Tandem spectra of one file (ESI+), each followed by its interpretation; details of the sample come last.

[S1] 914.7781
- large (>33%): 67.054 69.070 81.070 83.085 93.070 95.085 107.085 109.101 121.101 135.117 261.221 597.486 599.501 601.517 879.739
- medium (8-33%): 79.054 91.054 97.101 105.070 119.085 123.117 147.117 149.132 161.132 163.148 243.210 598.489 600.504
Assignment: Likely formula C57H100O7 ([M+NH4]+, ion C57H104NO7+). Observed at 712 s.
Annotated peaks: m/z 67.054 C5H7+; m/z 69.070 C5H9+; m/z 79.054 C6H7+; m/z 81.070 C6H9+; m/z 83.085 C6H11+; m/z 91.054 C7H7+; m/z 93.070 C7H9+; m/z 95.085 C7H11+; m/z 97.101 C7H13+; m/z 105.070 C8H9+; m/z 107.085 C8H11+; m/z 109.101 C8H13+; m/z 119.085 C9H11+; m/z 121.101 C9H13+; m/z 123.117 C9H15+; m/z 135.117 C10H15+; m/z 147.117 C11H15+; m/z 149.132 C11H17+; m/z 161.132 C12H17+; m/z 163.148 C12H19+; m/z 243.210 C18H27+; m/z 261.221 C18H29O+; m/z 597.486 C39H65O4+; m/z 599.501 C39H67O4+; m/z 601.517 C39H69O4+; m/z 879.739 C57H99O6+ loss of H2O + NH3

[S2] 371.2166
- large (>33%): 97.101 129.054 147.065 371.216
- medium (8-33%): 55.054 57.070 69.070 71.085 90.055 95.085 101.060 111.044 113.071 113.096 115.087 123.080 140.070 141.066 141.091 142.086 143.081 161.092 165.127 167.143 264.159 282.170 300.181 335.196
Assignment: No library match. Formula candidates: C18H31N2O6+ 0.78. If right, neutral C18H30N2O6, [M+H]+. Assuming C18H31N2O6+: fragment formulas: 335.196 C18H27N2O4+, 300.181 C15H26NO5+, 282.170 C15H24NO4+, 264.159 C15H22NO3+, 167.143 C11H19O+, 165.127 C11H17O+, 161.092 C6H13N2O3+, 147.065 C6H11O4+, 143.081 C6H11N2O2+, 142.086 C7H12NO2+, 141.091 C8H13O2+, 141.066 C6H9N2O2+, 140.070 C7H10NO2+, 129.054 C6H9O3+, 123.080 C8H11O+, 115.087 C5H11N2O+, 113.096 C7H13O+, 113.071 C5H9N2O+, 111.044 C6H7O2+, 101.060 C5H9O2+, 97.101 C7H13+, 95.085 C7H11+, 90.055 C3H8NO2+, 71.085 C5H11+, 69.070 C5H9+, 57.070 C4H9+, 55.054 C4H7+. Losses from the precursor: 2 H2O to 335.196. Observed at 717 s.

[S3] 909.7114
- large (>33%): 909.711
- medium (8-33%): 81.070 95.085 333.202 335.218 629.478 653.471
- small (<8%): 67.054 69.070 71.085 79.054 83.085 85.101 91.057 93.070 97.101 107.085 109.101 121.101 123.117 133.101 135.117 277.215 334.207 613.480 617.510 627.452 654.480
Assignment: Ion formula probably C55H98NaO8+. Observed at 705 s.
Annotated peaks: m/z 67.054 C5H7+; m/z 69.070 C5H9+; m/z 71.085 C5H11+; m/z 79.054 C6H7+; m/z 81.070 C6H9+; m/z 83.085 C6H11+; m/z 85.101 C6H13+; m/z 93.070 C7H9+; m/z 95.085 C7H11+; m/z 97.101 C7H13+; m/z 107.085 C8H11+; m/z 109.101 C8H13+; m/z 121.101 C9H13+; m/z 123.117 C9H15+; m/z 133.101 C10H13+; m/z 135.117 C10H15+; m/z 277.215 C18H29O2+; m/z 333.202 C18H30NaO4+; m/z 335.218 C18H32NaO4+; m/z 617.510 C37H70NaO5+; m/z 629.478 C39H65O6+; m/z 654.480 C39H67NaO6+•; m/z 909.711 precursor

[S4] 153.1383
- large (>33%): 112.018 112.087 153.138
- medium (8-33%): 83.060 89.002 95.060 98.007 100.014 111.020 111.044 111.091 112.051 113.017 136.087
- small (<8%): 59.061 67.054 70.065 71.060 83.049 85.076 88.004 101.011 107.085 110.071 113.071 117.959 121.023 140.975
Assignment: Composition C9H17N2+; not identified further. This ion alone may not settle the call. Much of the strong signal is not assigned to this ion. Observed at 706 s.

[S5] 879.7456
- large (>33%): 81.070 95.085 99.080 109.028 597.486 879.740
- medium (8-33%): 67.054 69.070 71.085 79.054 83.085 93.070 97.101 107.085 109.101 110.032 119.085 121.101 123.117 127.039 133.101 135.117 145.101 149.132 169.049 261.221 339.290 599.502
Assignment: Ion formula probably C57H99O6+. This scan alone may not settle the call. Observed at 707 s.
Annotated peaks: m/z 67.054 C5H7+; m/z 69.070 C5H9+; m/z 71.085 C5H11+; m/z 79.054 C6H7+; m/z 81.070 C6H9+; m/z 83.085 C6H11+; m/z 93.070 C7H9+; m/z 95.085 C7H11+; m/z 97.101 C7H13+; m/z 99.080 C6H11O+; m/z 107.085 C8H11+; m/z 109.028 C6H5O2+; m/z 109.101 C8H13+; m/z 119.085 C9H11+; m/z 121.101 C9H13+; m/z 123.117 C9H15+; m/z 127.039 C6H7O3+; m/z 133.101 C10H13+; m/z 135.117 C10H15+; m/z 145.101 C11H13+; m/z 149.132 C11H17+; m/z 169.049 C8H9O4+; m/z 261.221 C18H29O+; m/z 339.290 C21H39O3+; m/z 597.486 C39H65O4+; m/z 599.502 C39H67O4+; m/z 879.740 precursor

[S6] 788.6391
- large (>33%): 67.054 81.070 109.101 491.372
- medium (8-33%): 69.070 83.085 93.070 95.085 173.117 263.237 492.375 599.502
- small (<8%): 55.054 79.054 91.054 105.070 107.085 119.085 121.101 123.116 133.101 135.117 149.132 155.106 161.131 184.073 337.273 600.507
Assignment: Likely formula C48H82O7 ([M+NH4]+, ion C48H86NO7+). Observed at 715 s.
Annotated peaks: m/z 55.054 C4H7+; m/z 67.054 C5H7+; m/z 69.070 C5H9+; m/z 79.054 C6H7+; m/z 81.070 C6H9+; m/z 83.085 C6H11+; m/z 91.054 C7H7+; m/z 93.070 C7H9+; m/z 95.085 C7H11+; m/z 105.070 C8H9+; m/z 107.085 C8H11+; m/z 109.101 C8H13+; m/z 119.085 C9H11+; m/z 121.101 C9H13+; m/z 123.116 C9H15+; m/z 133.101 C10H13+; m/z 135.117 C10H15+; m/z 149.132 C11H17+; m/z 155.106 C9H15O2+; m/z 161.131 C12H17+; m/z 173.117 C9H17O3+; m/z 263.237 C18H31O+; m/z 337.273 C21H37O3+; m/z 491.372 C30H51O5+; m/z 599.502 C39H67O4+

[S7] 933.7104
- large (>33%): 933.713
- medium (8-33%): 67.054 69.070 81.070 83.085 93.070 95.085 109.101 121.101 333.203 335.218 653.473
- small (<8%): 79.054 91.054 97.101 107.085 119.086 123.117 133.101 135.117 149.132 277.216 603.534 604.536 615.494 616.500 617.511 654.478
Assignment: Ion formula probably C57H98NaO8+. Observed at 704 s.
Annotated peaks: m/z 67.054 C5H7+; m/z 69.070 C5H9+; m/z 79.054 C6H7+; m/z 81.070 C6H9+; m/z 83.085 C6H11+; m/z 91.054 C7H7+; m/z 93.070 C7H9+; m/z 95.085 C7H11+; m/z 97.101 C7H13+; m/z 107.085 C8H11+; m/z 109.101 C8H13+; m/z 119.086 C9H11+; m/z 121.101 C9H13+; m/z 123.117 C9H15+; m/z 133.101 C10H13+; m/z 135.117 C10H15+; m/z 149.132 C11H17+; m/z 277.216 C18H29O2+; m/z 333.203 C18H30NaO4+; m/z 335.218 C18H32NaO4+; m/z 603.534 C39H71O4+; m/z 615.494 C37H68NaO5+; m/z 653.473 C39H66NaO6+; m/z 933.713 precursor

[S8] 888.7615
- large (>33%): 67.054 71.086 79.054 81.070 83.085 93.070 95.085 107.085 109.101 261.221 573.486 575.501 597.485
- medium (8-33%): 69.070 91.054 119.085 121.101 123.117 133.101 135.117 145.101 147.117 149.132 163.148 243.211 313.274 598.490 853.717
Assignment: Ion formula probably C55H102NO7+. Observed at 713 s.
Annotated peaks: m/z 67.054 C5H7+; m/z 69.070 C5H9+; m/z 71.086 C5H11+; m/z 79.054 C6H7+; m/z 81.070 C6H9+; m/z 83.085 C6H11+; m/z 91.054 C7H7+; m/z 93.070 C7H9+; m/z 95.085 C7H11+; m/z 107.085 C8H11+; m/z 109.101 C8H13+; m/z 119.085 C9H11+; m/z 121.101 C9H13+; m/z 123.117 C9H15+; m/z 133.101 C10H13+; m/z 135.117 C10H15+; m/z 145.101 C11H13+; m/z 147.117 C11H15+; m/z 149.132 C11H17+; m/z 163.148 C12H19+; m/z 243.211 C18H27+; m/z 261.221 C18H29O+; m/z 313.274 C19H37O3+; m/z 573.486 C37H65O4+; m/z 575.501 C37H67O4+

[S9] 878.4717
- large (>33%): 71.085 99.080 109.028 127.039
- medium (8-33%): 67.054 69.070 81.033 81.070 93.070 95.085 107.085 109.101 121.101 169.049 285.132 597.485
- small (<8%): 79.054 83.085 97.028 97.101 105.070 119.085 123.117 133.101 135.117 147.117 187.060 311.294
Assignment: Ion formula probably C42H72NO18+. Observed at 713 s.
Annotated peaks: m/z 67.054 C5H7+; m/z 69.070 C5H9+; m/z 71.085 C5H11+; m/z 79.054 C6H7+; m/z 81.033 C5H5O+; m/z 81.070 C6H9+; m/z 83.085 C6H11+; m/z 93.070 C7H9+; m/z 95.085 C7H11+; m/z 97.028 C5H5O2+; m/z 97.101 C7H13+; m/z 99.080 C6H11O+; m/z 105.070 C8H9+; m/z 107.085 C8H11+; m/z 109.028 C6H5O2+; m/z 109.101 C8H13+; m/z 119.085 C9H11+; m/z 121.101 C9H13+; m/z 123.117 C9H15+; m/z 127.039 C6H7O3+; m/z 133.101 C10H13+; m/z 135.117 C10H15+; m/z 147.117 C11H15+; m/z 169.049 C8H9O4+; m/z 187.060 C8H11O5+; m/z 285.132 C14H21O6+; m/z 311.294 C20H39O2+; m/z 597.485 C39H65O4+

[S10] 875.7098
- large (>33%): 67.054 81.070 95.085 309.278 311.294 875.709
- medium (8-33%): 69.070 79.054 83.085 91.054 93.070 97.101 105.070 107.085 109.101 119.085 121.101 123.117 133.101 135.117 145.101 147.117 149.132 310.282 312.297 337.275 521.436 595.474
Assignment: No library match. No confident formula. Small ions: 149.132 C11H17+, 147.117 C11H15+, 145.101 C11H13+, 135.117 C10H15+, 133.101 C10H13+, 123.117 C9H15+, 121.101 C9H13+, 119.085 C9H11+, 109.101 C8H13+, 107.085 C8H11+, 105.070 C8H9+, 97.101 C7H13+, 95.085 C7H11+, 93.070 C7H9+, 91.054 C7H7+, 83.085 C6H11+, 81.070 C6H9+, 79.054 C6H7+, 69.070 C5H9+, 67.054 C5H7+. Often a marker: 91.054 (benzyl or tropylium); isomers are possible. Observed at 712 s.

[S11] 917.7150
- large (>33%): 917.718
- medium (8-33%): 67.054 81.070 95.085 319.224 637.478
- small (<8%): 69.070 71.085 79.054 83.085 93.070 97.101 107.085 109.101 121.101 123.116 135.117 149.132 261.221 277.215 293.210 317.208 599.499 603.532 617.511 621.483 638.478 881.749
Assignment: Likely formula C57H98O7 ([M+Na]+, ion C57H98NaO7+). Observed at 717 s.
Annotated peaks: m/z 67.054 C5H7+; m/z 69.070 C5H9+; m/z 71.085 C5H11+; m/z 79.054 C6H7+; m/z 81.070 C6H9+; m/z 83.085 C6H11+; m/z 93.070 C7H9+; m/z 95.085 C7H11+; m/z 97.101 C7H13+; m/z 107.085 C8H11+; m/z 109.101 C8H13+; m/z 121.101 C9H13+; m/z 123.116 C9H15+; m/z 135.117 C10H15+; m/z 149.132 C11H17+; m/z 261.221 C18H29O+; m/z 277.215 C18H29O2+; m/z 293.210 C18H29O3+; m/z 317.208 C18H30NaO3+; m/z 319.224 C18H32NaO3+; m/z 599.499 C37H68NaO4+; m/z 621.483 C39H66NaO4+; m/z 637.478 C39H66NaO5+; m/z 917.718 precursor

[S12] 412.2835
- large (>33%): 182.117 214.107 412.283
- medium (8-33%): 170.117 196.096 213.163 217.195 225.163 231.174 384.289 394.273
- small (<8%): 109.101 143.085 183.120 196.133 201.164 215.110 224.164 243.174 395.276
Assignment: Composition C26H38NO3+; not identified further. Observed at 712 s.
Annotated peaks: m/z 109.101 C8H13+; m/z 143.085 C11H11+; m/z 170.117 C9H16NO2+; m/z 182.117 C10H16NO2+; m/z 196.096 C10H14NO3+; m/z 196.133 C11H18NO2+; m/z 201.164 C15H21+; m/z 213.163 C16H21+; m/z 217.195 C16H25+; m/z 224.164 C13H22NO2+; m/z 225.163 C17H21+; m/z 231.174 C16H23O+; m/z 243.174 C17H23O+; m/z 384.289 C25H38NO2+ loss of CO; m/z 394.273 C26H36NO2+ loss of H2O; m/z 412.283 precursor

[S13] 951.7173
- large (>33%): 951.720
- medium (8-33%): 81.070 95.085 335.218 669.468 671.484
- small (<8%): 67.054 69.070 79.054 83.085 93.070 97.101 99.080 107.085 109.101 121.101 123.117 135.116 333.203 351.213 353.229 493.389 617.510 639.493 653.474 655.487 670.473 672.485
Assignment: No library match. No confident formula. Small ions: 135.116 C10H15+, 123.117 C9H15+, 121.101 C9H13+, 109.101 C8H13+, 107.085 C8H11+, 99.080 C6H11O+, 97.101 C7H13+, 95.085 C7H11+, 93.070 C7H9+, 83.085 C6H11+, 81.070 C6H9+, 79.054 C6H7+, 69.070 C5H9+, 67.054 C5H7+. Observed at 711 s.

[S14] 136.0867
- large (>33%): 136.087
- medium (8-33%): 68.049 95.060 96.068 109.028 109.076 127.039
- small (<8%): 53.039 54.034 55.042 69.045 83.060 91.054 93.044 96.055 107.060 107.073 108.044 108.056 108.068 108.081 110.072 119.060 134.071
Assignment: Composition C7H10N3+; not identified further. Observed at 711 s.
Annotated peaks: m/z 53.039 C4H5+ loss of C3H5N3; m/z 54.034 C3H4N+ loss of C4H6N2; m/z 68.049 C4H6N+ loss of C3H4N2; m/z 69.045 C3H5N2+ loss of C4H5N; m/z 83.060 C4H7N2+ loss of C3H3N; m/z 93.044 C5H5N2+ loss of C2H5N; m/z 95.060 C5H7N2+ loss of C2H3N; m/z 96.055 C4H6N3+ loss of C3H4; m/z 107.060 C6H7N2+ loss of CH3N; m/z 108.056 C5H6N3+ loss of C2H4; m/z 109.076 C6H9N2+ loss of HCN; m/z 110.072 C5H8N3+ loss of C2H2; m/z 119.060 C7H7N2+ loss of NH3; m/z 136.087 precursor

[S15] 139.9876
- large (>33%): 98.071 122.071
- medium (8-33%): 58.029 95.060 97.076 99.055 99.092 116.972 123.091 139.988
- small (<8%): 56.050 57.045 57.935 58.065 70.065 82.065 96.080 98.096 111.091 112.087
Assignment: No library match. No confident formula. Observed at 712 s.

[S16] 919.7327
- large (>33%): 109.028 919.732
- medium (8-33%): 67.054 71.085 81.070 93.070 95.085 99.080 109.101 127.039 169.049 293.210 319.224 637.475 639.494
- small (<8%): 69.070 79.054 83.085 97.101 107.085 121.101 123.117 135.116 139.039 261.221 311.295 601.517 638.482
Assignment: Likely formula C57H100O7 ([M+Na]+, ion C57H100NaO7+). Observed at 715 s.
Annotated peaks: m/z 67.054 C5H7+; m/z 69.070 C5H9+; m/z 71.085 C5H11+; m/z 79.054 C6H7+; m/z 81.070 C6H9+; m/z 83.085 C6H11+; m/z 93.070 C7H9+; m/z 95.085 C7H11+; m/z 97.101 C7H13+; m/z 99.080 C6H11O+; m/z 107.085 C8H11+; m/z 109.028 C6H5O2+; m/z 109.101 C8H13+; m/z 121.101 C9H13+; m/z 123.117 C9H15+; m/z 127.039 C6H7O3+; m/z 135.116 C10H15+; m/z 139.039 C7H7O3+; m/z 169.049 C8H9O4+; m/z 261.221 C18H29O+; m/z 293.210 C18H29O3+; m/z 311.295 C20H39O2+; m/z 319.224 C18H32NaO3+; m/z 639.494 C39H68NaO5+; m/z 919.732 precursor

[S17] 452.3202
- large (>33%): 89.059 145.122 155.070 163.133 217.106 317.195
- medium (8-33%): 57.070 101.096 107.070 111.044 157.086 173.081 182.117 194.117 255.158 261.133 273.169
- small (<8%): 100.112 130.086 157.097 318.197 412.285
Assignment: [M+NH4]+ of C22H42O8; best candidate, uncertain: Bis[2-(2-butoxyethoxy)ethyl] hexandioate, CCCCOCCOCCOC(=O)CCCCC(=O)OCCOCCOCCCC. Observed at 710 s.
Chance of each structure for C22H42O8 [M+NH4]+: 0.70 Bis[2-(2-butoxyethoxy)ethyl] hexandioate, CCCCOCCOCCOC(=O)CCCCC(=O)OCCOCCOCCCC; 0.03 bis[2-(2-butoxyethoxy)ethyl] 2-propylpropanedioate, CCCCOCCOCCOC(=O)C(CCC)C(=O)OCCOCCOCCCC; 0.27 not listed
Annotated peaks: m/z 57.070 C4H9+; m/z 89.059 C4H9O2+; m/z 101.096 C6H13O+; m/z 107.070 C4H11O3+; m/z 111.044 C6H7O2+; m/z 145.122 C8H17O2+; m/z 155.070 C8H11O3+; m/z 157.086 C8H13O3+; m/z 163.133 C8H19O3+; m/z 173.081 C8H13O4+; m/z 182.117 C10H16NO2+; m/z 194.117 C11H16NO2+; m/z 217.106 C10H17O5+

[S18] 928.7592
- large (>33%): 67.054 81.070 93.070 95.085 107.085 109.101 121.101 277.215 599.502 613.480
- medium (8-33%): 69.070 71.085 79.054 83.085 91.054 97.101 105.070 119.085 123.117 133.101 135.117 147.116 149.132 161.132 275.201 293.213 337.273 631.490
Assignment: Ion formula probably C57H102NO8+. Observed at 712 s.
Annotated peaks: m/z 67.054 C5H7+; m/z 69.070 C5H9+; m/z 71.085 C5H11+; m/z 79.054 C6H7+; m/z 81.070 C6H9+; m/z 83.085 C6H11+; m/z 91.054 C7H7+; m/z 93.070 C7H9+; m/z 95.085 C7H11+; m/z 97.101 C7H13+; m/z 105.070 C8H9+; m/z 107.085 C8H11+; m/z 109.101 C8H13+; m/z 119.085 C9H11+; m/z 121.101 C9H13+; m/z 123.117 C9H15+; m/z 133.101 C10H13+; m/z 135.117 C10H15+; m/z 147.116 C11H15+; m/z 149.132 C11H17+; m/z 161.132 C12H17+; m/z 275.201 C18H27O2+; m/z 277.215 C18H29O2+; m/z 293.213 C21H27N+•; m/z 337.273 C21H37O3+; m/z 599.502 C39H67O4+; m/z 613.480 C39H65O5+; m/z 631.490 C39H67O6+

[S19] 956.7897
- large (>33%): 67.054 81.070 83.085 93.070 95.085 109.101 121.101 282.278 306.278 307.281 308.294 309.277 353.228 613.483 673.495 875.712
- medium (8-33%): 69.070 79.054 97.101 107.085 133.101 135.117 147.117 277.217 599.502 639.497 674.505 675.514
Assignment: Ion formula probably C57H107NNaO8+. This ion alone may not settle the call. Observed at 717 s.
Annotated peaks: m/z 67.054 C5H7+; m/z 69.070 C5H9+; m/z 79.054 C6H7+; m/z 81.070 C6H9+; m/z 83.085 C6H11+; m/z 93.070 C7H9+; m/z 95.085 C7H11+; m/z 97.101 C7H13+; m/z 107.085 C8H11+; m/z 109.101 C8H13+; m/z 121.101 C9H13+; m/z 133.101 C10H13+; m/z 135.117 C10H15+; m/z 147.117 C11H15+; m/z 277.217 C18H29O2+; m/z 282.278 C18H36NO+; m/z 306.278 C20H36NO+; m/z 308.294 C20H38NO+; m/z 353.228 C18H34NaO5+; m/z 675.514 C39H72NaO7+

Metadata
Species: Alternaria
Instrument: Q Exactive
This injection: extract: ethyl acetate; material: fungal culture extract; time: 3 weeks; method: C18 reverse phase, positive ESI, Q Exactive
Study: Chemical and Genetic Fungal Diversity
